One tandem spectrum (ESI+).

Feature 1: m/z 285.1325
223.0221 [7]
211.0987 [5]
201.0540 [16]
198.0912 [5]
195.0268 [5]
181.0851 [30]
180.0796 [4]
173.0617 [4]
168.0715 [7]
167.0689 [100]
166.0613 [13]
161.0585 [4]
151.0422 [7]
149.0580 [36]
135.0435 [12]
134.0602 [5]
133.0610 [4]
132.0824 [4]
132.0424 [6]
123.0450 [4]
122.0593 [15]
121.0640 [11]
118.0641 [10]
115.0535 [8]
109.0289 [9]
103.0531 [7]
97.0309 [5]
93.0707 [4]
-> Tentative composition C14H21O6+. Confidence 0.85. RT 1.4 min.
Peak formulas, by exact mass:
  103.0531 C8H7+
  115.0535 C9H7+
  121.0640 C8H9O+
  135.0435 C8H7O2+
  166.0613 C9H10O3+•
  167.0689 C9H11O3+
  181.0851 C10H13O3+
  201.0540 C12H9O3+

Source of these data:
Source given for the study: food metagenome
Instrument: maXis
Preparation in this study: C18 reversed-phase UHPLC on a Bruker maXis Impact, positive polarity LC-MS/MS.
Material: Raw Honey
Method: maXis Impact C18 RP-UHPLC positive mode
Setting: food
Project: GFOP CMI workshop test data
Keywords: CMI workshop
